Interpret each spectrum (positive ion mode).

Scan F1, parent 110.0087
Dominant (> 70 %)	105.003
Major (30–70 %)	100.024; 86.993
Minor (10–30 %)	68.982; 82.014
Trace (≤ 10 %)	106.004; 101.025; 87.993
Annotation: Reads as magnesium adduct ion (MgC3H4NO2+). Confidence 0.96. Elutes at 13 s.

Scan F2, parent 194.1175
Dominant (> 70 %)	194.117 [C11H16NO2+ (precursor)]
Major (30–70 %)	135.044 [C8H7O2+ (C3H9N lost)]
Minor (10–30 %)	58.066 [C3H8N+ (C8H8O2 lost)]
Trace (≤ 10 %)	107.049 [C7H7O+ (C4H9NO lost)]; 73.885; 134.014; 76.950
Annotation: [M]+ of C11H16NO2; best candidate, uncertain: (4-carboxyphenyl)methyl-trimethylazanium, C[N+](C)(C)Cc1ccc(C(=O)O)cc1. Confidence 0.58. Elutes at 3 s.
Structure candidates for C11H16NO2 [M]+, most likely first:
  (4-carboxyphenyl)methyl-trimethylazanium, C[N+](C)(C)Cc1ccc(C(=O)O)cc1: 0.58
  (3-carboxyphenyl)methyl-trimethylazanium, C[N+](C)(C)Cc1cccc(C(=O)O)c1: 0.06
  not listed: 0.36

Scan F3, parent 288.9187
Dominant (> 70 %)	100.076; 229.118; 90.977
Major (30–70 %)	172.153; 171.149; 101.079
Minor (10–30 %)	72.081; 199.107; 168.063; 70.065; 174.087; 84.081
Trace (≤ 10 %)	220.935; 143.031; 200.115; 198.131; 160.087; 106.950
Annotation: Likely inorganic or metal-containing ion. This scan alone may not settle the call. Confidence 0.78. Elutes at 15 s.

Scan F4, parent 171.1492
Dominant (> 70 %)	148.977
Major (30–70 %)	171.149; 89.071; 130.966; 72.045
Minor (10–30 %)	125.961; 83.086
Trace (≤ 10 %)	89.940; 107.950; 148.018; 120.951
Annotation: Ion formula probably C9H19N2O+. Much of the strong signal is not assigned to this ion. Elutes at 3 s.

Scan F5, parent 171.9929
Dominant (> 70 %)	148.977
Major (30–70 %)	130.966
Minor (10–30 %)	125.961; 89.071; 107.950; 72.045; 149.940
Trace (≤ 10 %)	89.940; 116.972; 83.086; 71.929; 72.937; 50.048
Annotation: Likely inorganic or metal-containing ion. Confidence 0.80. Elutes at 4 s.

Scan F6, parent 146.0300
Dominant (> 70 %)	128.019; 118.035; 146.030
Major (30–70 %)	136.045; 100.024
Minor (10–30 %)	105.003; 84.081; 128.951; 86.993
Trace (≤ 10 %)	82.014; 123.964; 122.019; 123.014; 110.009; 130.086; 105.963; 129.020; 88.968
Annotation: Reads as magnesium adduct ion (MgC3H8NO4+). Confidence 0.95. Elutes at 13 s.

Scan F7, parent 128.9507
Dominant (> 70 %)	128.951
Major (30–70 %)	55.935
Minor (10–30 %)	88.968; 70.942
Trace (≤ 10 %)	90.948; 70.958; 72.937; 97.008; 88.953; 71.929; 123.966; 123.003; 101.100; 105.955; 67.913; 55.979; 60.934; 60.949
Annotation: Likely inorganic or metal-containing ion. Confidence 0.80. Elutes at 5 s.

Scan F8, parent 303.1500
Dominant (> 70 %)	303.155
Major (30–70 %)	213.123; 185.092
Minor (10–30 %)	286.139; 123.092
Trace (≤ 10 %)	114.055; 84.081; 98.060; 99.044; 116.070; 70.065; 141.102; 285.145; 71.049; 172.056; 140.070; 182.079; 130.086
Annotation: Small ions: 123.092 C7H11N2+, 116.070 C5H10NO2+, 114.055 C5H8NO2+, 99.044 C5H7O2+, 98.060 C5H8NO+, 84.081 C5H10N+, 70.065 C4H8N+. Elutes at 16 s.

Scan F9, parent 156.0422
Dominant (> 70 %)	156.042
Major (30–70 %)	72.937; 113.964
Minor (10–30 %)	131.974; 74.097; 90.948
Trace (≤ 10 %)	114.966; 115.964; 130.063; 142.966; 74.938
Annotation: Likely inorganic or metal-containing ion. This scan alone may not settle the call. Confidence 0.78. Elutes at 6 s.

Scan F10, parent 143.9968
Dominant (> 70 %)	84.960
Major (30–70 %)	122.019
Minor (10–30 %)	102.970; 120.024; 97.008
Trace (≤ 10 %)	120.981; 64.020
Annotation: Likely inorganic or metal-containing ion. This scan alone may not settle the call. Confidence 0.78. Elutes at 5 s.

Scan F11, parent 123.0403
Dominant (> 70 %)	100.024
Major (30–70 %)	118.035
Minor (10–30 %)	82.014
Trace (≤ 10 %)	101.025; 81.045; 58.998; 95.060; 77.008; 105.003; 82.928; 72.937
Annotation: Reads as magnesium adduct ion (MgC4H7N2O+). Confidence 0.89. Elutes at 13 s.

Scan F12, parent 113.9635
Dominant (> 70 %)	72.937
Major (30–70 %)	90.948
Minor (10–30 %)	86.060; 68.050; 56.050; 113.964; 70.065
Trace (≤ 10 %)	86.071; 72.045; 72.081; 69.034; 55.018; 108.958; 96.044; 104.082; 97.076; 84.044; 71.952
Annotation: Reads as iron adduct ion (FeC2H4NO+). Confidence 0.97. Elutes at 14 s.

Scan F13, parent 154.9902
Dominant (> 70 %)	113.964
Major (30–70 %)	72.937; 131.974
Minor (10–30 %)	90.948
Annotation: Likely inorganic or metal-containing ion. Confidence 0.80. Elutes at 4 s.

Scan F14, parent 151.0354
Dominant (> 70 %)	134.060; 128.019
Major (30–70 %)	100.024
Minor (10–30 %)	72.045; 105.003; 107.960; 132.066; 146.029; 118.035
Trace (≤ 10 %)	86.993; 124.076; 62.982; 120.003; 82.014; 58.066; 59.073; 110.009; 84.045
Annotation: Reads as magnesium adduct ion (MgC5H7N2O2+). Confidence 0.65. Elutes at 14 s.

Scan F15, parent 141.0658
Dominant (> 70 %)	123.055 [C6H7N2O+ (H2O lost)]
Major (30–70 %)	141.066 [C6H9N2O2+ (precursor)]; 81.045 [C4H5N2+ (C2H4O2 lost)]
Minor (10–30 %)	95.060 [C5H7N2+ (CH2O2 lost)]
Trace (≤ 10 %)	124.059; 96.081
Annotation: [M+H]+ of C6H8N2O2; best candidate, uncertain: imidazole propionate, O=C(O)CCc1c[nH]cn1. Class: Azoles. Confidence 0.53. Elutes at 16 s.
Structure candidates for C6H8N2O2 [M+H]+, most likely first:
  imidazole propionate, O=C(O)CCc1c[nH]cn1: 0.53
  2-(1,2-dihydropyrazin-2-yl)acetic acid, O=C(O)CC1C=NC=CN1: 0.05
  not listed: 0.42

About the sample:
Species: Mus musculus
Instrument: Q Exactive
Sample metadata: method: C18 reverse phase, positive mode, Q Exactive; material: feces; setting: normal light:dark cycle; time: day 48; social defeat: SHC; treatment: heat-killed Mycobacterium vaccae immunization (vs vehicle); strain: C57BL/6N; latitude and longitude as deposited: 40.10 N, 107.25 W
Data set: ONR Primary - Stool
Repository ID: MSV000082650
